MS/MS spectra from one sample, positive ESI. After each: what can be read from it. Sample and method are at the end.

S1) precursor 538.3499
above 30% of base peak: 184.074 [C5H15NO4P+]
5-30%: 104.107 [C5H14NO+], 185.074, 520.340 [C26H51NO7P+], 538.352 [C26H53NO8P+ (precursor)]
below 5%: 86.096, 124.998, 258.113 [C15H16NO3+]
Annotation: Probably LPC 18:1;O, C26H52NO8P, as [M+H]+. Confidence 0.90. RT = 330 s

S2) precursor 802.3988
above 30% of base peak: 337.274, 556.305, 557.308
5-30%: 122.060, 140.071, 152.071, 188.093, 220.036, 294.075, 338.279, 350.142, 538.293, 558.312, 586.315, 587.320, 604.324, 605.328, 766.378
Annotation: By mass alone: 152.071 C8H10NO2+, 140.071 C7H10NO2+. RT = 363 s

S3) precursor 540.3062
above 30% of base peak: 104.107 [C5H14NO+], 481.233 [C23H39NaO7P+]
5-30%: 86.096 [C5H12N+], 146.982 [C2H5NaO4P+], 335.263, 482.235, 540.309 [C26H48NNaO7P+ (precursor)]
below 5%: 105.109, 107.087 [C8H11+], 184.072, 335.227, 337.104, 437.201, 483.243
Annotation: Ion C26H48NNaO7P+, likely [M+Na]+ of C26H48NO7P; structure open. Class: Glycerophospholipids. Confidence 0.98. RT = 367 s

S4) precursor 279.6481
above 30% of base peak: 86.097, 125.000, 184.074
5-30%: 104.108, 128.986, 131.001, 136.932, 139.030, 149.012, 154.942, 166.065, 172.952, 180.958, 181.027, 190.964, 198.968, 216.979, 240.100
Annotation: No confident match or formula. RT = 378 s

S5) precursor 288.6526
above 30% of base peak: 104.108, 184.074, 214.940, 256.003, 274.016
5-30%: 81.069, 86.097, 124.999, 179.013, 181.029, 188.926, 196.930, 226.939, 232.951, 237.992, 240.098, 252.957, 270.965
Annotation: Not annotated. RT = 383 s

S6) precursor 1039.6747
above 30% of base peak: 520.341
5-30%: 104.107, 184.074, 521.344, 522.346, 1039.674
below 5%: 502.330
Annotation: Ion formula probably C52H101N2O14P2+. Much of the strong signal is not assigned to this ion. RT = 385 s

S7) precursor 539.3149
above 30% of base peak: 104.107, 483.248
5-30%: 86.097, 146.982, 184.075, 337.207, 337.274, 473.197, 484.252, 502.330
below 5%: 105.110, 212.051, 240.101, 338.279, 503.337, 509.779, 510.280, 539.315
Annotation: By mass alone: 104.107 C5H14NO+, 86.097 C5H12N+. Often a marker: 104.107 (choline); isomers are possible. RT = 385 s

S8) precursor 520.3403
above 30% of base peak: 184.074 [C5H15NO4P+]
5-30%: 86.097 [C5H12N+], 104.108 [C5H14NO+], 146.982, 185.077, 313.275 [C19H37O3+], 459.249, 518.322, 520.340 [C26H51NO7P+ (precursor)]
below 5%: 125.000 [C2H6O4P+], 258.110, 314.276, 337.273, 460.252, 502.330
Annotation: A weak lead: LPC 18:2, C26H50NO7P, [M+H]+. Confidence 0.54. RT = 390 s

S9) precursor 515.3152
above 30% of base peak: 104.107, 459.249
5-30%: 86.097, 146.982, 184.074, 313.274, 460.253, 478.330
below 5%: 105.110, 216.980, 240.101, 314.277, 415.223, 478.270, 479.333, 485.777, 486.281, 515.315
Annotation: By mass alone: 104.107 C5H14NO+, 86.097 C5H12N+. Often a marker: 104.107 (choline); isomers are possible. RT = 397 s

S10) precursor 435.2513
above 30% of base peak: 98.984 [H4O4P+], 155.011 [C3H8O5P+], 337.275 [C21H37O3+]
5-30%: 81.070 [C6H9+], 95.086 [C7H11+], 107.084, 109.101 [C8H13+], 121.102 [C9H13+], 123.117 [C9H15+], 133.100, 135.117 [C10H15+], 147.116 [C11H15+], 149.133 [C11H17+], 163.150, 173.022 [C3H10O6P+], 245.225, 263.237 [C18H31O+], 338.278
Annotation: A weak lead: LPA 18:2, C21H39O7P, [M+H]+. Confidence 0.58. RT = 411 s

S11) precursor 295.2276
above 30% of base peak: 81.034 [C5H5O+], 81.071 [C6H9+], 93.070 [C7H9+], 95.050 [C6H7O+], 105.070 [C8H9+], 133.101 [C10H13+], 151.112 [C10H15O+], 161.133 [C12H17+], 165.128 [C11H17O+], 277.217 [C18H29O2+]
5-30%: 79.054 [C6H7+], 91.055 [C7H7+], 107.085 [C8H11+], 109.102 [C8H13+], 119.084, 121.102 [C9H13+], 147.118, 249.222 [C17H29O+]
Annotation: Probably FA 18:3;O, C18H30O3, as [M+H]+. Confidence 0.70. RT = 414 s

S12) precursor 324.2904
above 30% of base peak: 67.055 [C5H7+], 81.070 [C6H9+], 93.070 [C7H9+], 95.086 [C7H11+], 109.101 [C8H13+], 306.280 [C20H36NO+]
5-30%: 62.061, 79.054 [C6H7+], 91.054 [C7H7+], 105.070 [C8H9+], 107.086 [C8H11+], 119.085 [C9H11+], 121.101 [C9H13+], 123.117 [C9H15+], 133.101 [C10H13+], 135.117 [C10H15+], 147.117 [C11H15+], 307.266
Annotation: Ion C20H38NO2+, likely [M+H]+ of C20H37NO2; structure open. Confidence 0.98. RT = 438 s

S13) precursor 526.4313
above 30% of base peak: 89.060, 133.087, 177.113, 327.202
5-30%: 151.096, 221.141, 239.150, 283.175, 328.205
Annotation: Ion C27H60NO8+, likely [M+NH4]+ of C27H56O8; structure open. RT = 463 s

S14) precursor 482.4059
above 30% of base peak: 89.061, 133.086, 283.173, 337.208
5-30%: 177.112, 195.122 [C8H19O5+], 239.147, 337.170, 338.216, 355.211, 393.234
Annotation: Ion C25H56NO7+, likely [M+NH4]+ of C25H52O7; structure open. Class: Organooxygen compounds. A better scan would help confirm this. Confidence 0.84. RT = 465 s.
Candidates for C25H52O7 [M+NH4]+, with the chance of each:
- CCCCCCCCCCCCCOCCOCCOCCOCCOCCOCCO: 22%
- CCCCCCCCCCCC(C)OCCOCCOCCOCCOCCOCCO (in silico): 6%
- not listed: 72%

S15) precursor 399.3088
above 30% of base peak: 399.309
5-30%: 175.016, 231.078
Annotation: Ion formula probably C21H44NaO5+. This ion alone may not settle the call. RT = 468 s

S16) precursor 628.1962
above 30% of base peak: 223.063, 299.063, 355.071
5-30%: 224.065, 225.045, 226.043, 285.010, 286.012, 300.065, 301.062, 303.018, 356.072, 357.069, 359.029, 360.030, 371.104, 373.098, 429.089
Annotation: Likely siloxane background ion. Confidence 0.95. RT = 549 s

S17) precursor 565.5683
above 30% of base peak: 282.280 [C18H36NO+], 299.307 [C18H39N2O+], 310.311 [C20H40NO+], 327.337 [C20H43N2O+]
5-30%: 281.297, 283.282, 300.310, 309.326 [C20H41N2+], 311.314, 328.339, 565.566 [C36H73N2O2+ (precursor)]
below 5%: 80.947, 284.288, 312.316, 365.107
Annotation: Likely N-[2-(hexadecanoylamino)ethyl]octadecanamide, CCCCCCCCCCCCCCCCCC(=O)NCCNC(=O)CCCCCCCCCCCCCCC or a close isomer (C36H72N2O2, [M+H]+). Class: Fatty Acyls. Confidence 0.73. RT = 599 s.
Candidates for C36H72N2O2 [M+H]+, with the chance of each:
- N-[2-(hexadecanoylamino)ethyl]octadecanamide, CCCCCCCCCCCCCCCCCC(=O)NCCNC(=O)CCCCCCCCCCCCCCC: 73%
- not listed: 27%

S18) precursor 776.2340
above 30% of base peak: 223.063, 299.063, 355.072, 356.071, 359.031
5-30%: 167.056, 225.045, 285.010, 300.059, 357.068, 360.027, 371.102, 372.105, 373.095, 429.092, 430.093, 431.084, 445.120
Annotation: Likely siloxane background ion. Confidence 0.95. RT = 607 s

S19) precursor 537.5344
above 30% of base peak: 282.279 [C18H36NO+]
5-30%: 281.296 [C18H37N2+], 283.281, 299.308, 300.310
below 5%: 537.537 [C34H69N2O2+ (precursor)]
Annotation: [M+H]+ of C34H68N2O2; a weak lead is N-[2-(hexadecanoylamino)ethyl]hexadecanamide, CCCCCCCCCCCCCCCC(=O)NCCNC(=O)CCCCCCCCCCCCCCC or something close to it. Confidence 0.68. RT = 692 s.
Candidates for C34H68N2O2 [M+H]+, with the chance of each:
- N-[2-(hexadecanoylamino)ethyl]hexadecanamide, CCCCCCCCCCCCCCCC(=O)NCCNC(=O)CCCCCCCCCCCCCCC: 68%
- not listed: 32%

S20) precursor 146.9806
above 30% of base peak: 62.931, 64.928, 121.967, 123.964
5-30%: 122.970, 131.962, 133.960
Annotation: Likely inorganic or metal-containing ion. Confidence 0.80. RT = 730 s

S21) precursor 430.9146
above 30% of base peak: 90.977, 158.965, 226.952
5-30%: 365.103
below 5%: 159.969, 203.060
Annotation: Likely salt cluster ion: C6H6O12Na7+. Confidence 0.84. RT = 731 s

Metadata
Source given for the study: food metagenome
MS platform: maXis
Preparation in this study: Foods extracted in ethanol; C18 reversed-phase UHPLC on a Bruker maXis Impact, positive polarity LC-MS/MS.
This injection: extract: ethanol; dose: 1x dilution; material: food; method: C18 RP-UHPLC, positive mode, maXis Impact
Data set: FOOD Project - Plate 1
